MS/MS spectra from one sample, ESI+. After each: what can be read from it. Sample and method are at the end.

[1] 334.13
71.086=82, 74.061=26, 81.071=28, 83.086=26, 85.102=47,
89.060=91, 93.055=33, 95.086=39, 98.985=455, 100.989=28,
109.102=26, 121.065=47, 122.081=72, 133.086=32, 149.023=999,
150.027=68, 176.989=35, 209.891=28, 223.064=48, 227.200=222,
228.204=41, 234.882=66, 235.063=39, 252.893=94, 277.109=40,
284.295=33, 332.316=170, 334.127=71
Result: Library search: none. No confident formula. By mass alone: 122.081 C4H12NO3+, 89.060 C4H9O2+, 71.086 C5H11+. tR 1778 s.

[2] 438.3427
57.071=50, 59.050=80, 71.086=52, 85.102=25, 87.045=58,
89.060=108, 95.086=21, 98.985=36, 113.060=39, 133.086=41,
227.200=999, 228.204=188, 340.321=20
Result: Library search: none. No confident formula. By mass alone: 89.060 C4H9O2+, 87.045 C4H7O2+, 71.086 C5H11+, 59.050 C3H7O+. tR 1778 s.

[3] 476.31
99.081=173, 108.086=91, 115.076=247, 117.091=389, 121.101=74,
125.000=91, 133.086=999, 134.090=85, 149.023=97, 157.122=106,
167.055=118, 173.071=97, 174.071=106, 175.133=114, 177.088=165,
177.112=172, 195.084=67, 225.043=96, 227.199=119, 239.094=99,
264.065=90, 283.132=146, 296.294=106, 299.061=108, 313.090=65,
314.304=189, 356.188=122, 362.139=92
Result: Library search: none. No confident formula. By mass alone: 117.091 C6H13O2+, 115.076 C6H11O2+, 99.081 C6H11O+. tR 1780 s.

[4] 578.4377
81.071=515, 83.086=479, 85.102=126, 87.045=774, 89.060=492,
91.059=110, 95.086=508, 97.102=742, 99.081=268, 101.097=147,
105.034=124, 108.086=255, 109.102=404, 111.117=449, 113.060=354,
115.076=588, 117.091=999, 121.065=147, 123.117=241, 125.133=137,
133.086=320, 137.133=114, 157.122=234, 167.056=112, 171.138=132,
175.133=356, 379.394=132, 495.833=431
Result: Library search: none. No confident formula. By mass alone: 125.133 C9H17+, 123.117 C9H15+, 121.065 C8H9O+, 117.091 C6H13O2+, 115.076 C6H11O2+, 113.060 C6H9O2+, 111.117 C8H15+, 109.102 C8H13+, 101.097 C6H13O+, 99.081 C6H11O+, 97.102 C7H13+, 95.086 C7H11+, 89.060 C4H9O2+, 87.045 C4H7O2+, 85.102 C6H13+, 83.086 C6H11+, 81.071 C6H9+. Commonly read as 89.060 (polyethylene glycol unit), though other structures fit. tR 1780 s.

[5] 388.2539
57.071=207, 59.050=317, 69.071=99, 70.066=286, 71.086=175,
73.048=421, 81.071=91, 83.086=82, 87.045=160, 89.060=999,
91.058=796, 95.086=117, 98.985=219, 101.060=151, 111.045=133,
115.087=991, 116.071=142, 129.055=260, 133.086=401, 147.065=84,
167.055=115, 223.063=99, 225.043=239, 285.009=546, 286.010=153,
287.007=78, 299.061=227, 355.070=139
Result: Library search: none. No confident formula. By mass alone: 129.055 C6H9O3+, 116.071 C5H10NO2+, 115.087 C5H11N2O+, 111.045 C6H7O2+, 101.060 C5H9O2+, 95.086 C7H11+, 89.060 C4H9O2+, 87.045 C4H7O2+, 83.086 C6H11+, 81.071 C6H9+, 71.086 C5H11+, 70.066 C4H8N+, 69.071 C5H9+, 59.050 C3H7O+. Commonly read as 89.060 (polyethylene glycol unit), 70.066 (proline immonium), though other structures fit. tR 1780 s.

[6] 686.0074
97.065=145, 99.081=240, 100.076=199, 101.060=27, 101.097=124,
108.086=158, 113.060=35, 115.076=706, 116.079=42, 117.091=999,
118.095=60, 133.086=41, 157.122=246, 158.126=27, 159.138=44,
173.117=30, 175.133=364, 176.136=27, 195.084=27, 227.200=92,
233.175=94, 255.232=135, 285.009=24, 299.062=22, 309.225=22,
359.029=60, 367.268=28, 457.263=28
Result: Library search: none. No confident formula. By mass alone: 117.091 C6H13O2+, 115.076 C6H11O2+, 101.097 C6H13O+, 100.076 C5H10NO+, 99.081 C6H11O+, 97.065 C6H9O+. tR 1782 s.

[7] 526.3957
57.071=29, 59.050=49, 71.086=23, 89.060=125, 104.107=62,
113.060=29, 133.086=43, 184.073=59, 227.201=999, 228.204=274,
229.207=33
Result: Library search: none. No confident formula. By mass alone: 104.107 C5H14NO+, 89.060 C4H9O2+. tR 1782 s.

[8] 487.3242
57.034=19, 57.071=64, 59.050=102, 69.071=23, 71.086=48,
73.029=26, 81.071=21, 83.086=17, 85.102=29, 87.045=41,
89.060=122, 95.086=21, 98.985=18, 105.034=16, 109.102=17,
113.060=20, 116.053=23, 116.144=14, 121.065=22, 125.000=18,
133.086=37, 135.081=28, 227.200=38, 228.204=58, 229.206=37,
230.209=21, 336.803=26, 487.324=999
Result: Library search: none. No confident formula. By mass alone: 121.065 C8H9O+, 116.144 C7H18N+, 113.060 C6H9O2+, 109.102 C8H13+, 95.086 C7H11+, 89.060 C4H9O2+, 87.045 C4H7O2+, 85.102 C6H13+, 83.086 C6H11+, 81.071 C6H9+, 73.029 C3H5O2+, 71.086 C5H11+, 69.071 C5H9+, 59.050 C3H7O+, 57.034 C3H5O+. Commonly read as 89.060 (polyethylene glycol unit), though other structures fit. tR 1782 s.

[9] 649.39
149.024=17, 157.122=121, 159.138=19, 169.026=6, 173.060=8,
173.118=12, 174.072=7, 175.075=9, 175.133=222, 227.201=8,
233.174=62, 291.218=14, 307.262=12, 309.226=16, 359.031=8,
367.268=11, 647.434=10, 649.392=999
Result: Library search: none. No confident formula. By mass alone: 173.118 C9H17O3+. tR 1782 s.

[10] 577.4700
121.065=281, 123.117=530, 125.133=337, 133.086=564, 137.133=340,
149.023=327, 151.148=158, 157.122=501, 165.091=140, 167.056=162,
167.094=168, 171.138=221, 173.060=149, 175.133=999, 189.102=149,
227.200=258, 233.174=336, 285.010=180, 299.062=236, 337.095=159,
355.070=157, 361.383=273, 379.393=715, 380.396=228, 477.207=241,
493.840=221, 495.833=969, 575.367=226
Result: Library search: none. No confident formula. By mass alone: 167.094 C7H11N4O+, 151.148 C11H19+, 137.133 C10H17+, 125.133 C9H17+, 123.117 C9H15+, 121.065 C8H9O+. tR 1782 s.

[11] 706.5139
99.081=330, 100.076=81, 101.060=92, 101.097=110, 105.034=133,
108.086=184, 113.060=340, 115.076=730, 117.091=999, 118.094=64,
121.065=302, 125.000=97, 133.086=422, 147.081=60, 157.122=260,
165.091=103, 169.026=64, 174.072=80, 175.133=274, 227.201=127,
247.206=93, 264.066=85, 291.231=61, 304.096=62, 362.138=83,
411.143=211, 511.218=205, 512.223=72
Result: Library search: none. No confident formula. By mass alone: 169.026 C6H5N2O4+, 121.065 C8H9O+, 117.091 C6H13O2+, 115.076 C6H11O2+, 113.060 C6H9O2+, 101.097 C6H13O+, 101.060 C5H9O2+, 100.076 C5H10NO+, 99.081 C6H11O+. tR 1782 s.

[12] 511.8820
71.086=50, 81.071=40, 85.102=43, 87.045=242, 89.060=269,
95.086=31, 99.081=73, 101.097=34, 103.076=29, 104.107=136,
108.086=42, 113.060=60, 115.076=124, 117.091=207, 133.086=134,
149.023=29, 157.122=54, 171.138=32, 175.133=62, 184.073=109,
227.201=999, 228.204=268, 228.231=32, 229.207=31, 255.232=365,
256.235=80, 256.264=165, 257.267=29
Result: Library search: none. No confident formula. By mass alone: 117.091 C6H13O2+, 115.076 C6H11O2+, 113.060 C6H9O2+, 104.107 C5H14NO+, 99.081 C6H11O+, 89.060 C4H9O2+, 87.045 C4H7O2+, 71.086 C5H11+. Commonly read as 89.060 (polyethylene glycol unit), though other structures fit. tR 1783 s.

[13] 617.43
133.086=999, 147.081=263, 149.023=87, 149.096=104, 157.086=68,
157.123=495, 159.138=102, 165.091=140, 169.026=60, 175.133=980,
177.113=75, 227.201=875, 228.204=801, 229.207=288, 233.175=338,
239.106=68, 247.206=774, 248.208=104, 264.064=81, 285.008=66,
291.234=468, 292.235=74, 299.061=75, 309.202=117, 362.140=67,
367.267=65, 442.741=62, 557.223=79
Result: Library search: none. No confident formula. By mass alone: 169.026 C6H5N2O4+, 157.123 C9H17O2+. tR 1783 s.

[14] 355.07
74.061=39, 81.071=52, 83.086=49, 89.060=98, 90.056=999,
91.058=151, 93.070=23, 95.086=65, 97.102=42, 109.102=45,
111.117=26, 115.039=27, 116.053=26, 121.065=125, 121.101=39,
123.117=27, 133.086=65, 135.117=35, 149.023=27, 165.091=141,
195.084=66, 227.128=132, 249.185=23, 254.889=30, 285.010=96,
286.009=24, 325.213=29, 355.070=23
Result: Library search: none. No confident formula. By mass alone: 121.065 C8H9O+, 95.086 C7H11+, 90.056 C3H8NO2+, 89.060 C4H9O2+, 81.071 C6H9+. tR 1784 s.

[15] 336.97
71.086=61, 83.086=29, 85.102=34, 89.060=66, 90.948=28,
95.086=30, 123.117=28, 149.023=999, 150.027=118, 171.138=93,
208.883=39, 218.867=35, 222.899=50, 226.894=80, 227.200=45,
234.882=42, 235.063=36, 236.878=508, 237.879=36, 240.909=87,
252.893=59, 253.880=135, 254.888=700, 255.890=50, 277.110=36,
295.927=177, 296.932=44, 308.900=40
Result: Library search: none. No confident formula. By mass alone: 89.060 C4H9O2+, 71.086 C5H11+. tR 1784 s.

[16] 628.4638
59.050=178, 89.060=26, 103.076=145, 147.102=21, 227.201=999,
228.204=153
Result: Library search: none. No confident formula. By mass alone: 103.076 C5H11O2+, 59.050 C3H7O+. tR 1785 s.

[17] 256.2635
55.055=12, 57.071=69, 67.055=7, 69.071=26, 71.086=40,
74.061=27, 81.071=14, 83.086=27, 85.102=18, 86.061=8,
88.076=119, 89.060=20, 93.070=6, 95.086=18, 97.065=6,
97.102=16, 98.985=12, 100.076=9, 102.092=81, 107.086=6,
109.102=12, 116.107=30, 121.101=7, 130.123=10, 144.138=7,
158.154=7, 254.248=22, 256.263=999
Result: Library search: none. No confident formula. By mass alone: 116.107 C6H14NO+, 102.092 C5H12NO+, 100.076 C5H10NO+, 97.102 C7H13+, 88.076 C4H10NO+, 86.061 C4H8NO+, 85.102 C6H13+, 83.086 C6H11+, 74.061 C3H8NO+, 71.086 C5H11+, 69.071 C5H9+. tR 1785 s.

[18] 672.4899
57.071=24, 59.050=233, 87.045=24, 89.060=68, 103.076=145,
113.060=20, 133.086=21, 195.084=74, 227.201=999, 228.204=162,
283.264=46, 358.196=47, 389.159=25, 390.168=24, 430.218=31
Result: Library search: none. No confident formula. By mass alone: 103.076 C5H11O2+, 89.060 C4H9O2+, 59.050 C3H7O+. tR 1785 s.

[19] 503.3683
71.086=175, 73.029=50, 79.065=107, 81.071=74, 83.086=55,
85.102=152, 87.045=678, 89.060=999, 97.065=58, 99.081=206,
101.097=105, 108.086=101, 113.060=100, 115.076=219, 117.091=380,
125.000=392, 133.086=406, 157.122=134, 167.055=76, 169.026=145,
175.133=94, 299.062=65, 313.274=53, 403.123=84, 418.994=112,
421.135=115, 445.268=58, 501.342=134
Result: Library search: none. No confident formula. By mass alone: 117.091 C6H13O2+, 115.076 C6H11O2+, 113.060 C6H9O2+, 101.097 C6H13O+, 99.081 C6H11O+, 97.065 C6H9O+, 89.060 C4H9O2+, 87.045 C4H7O2+, 85.102 C6H13+, 83.086 C6H11+, 81.071 C6H9+, 73.029 C3H5O2+, 71.086 C5H11+. Commonly read as 89.060 (polyethylene glycol unit), though other structures fit. tR 1785 s.

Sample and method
Sample origin: Theonella swinhoei
MS platform: Q Exactive
Strain: yellow chemotype
Material: whole sponge
Project: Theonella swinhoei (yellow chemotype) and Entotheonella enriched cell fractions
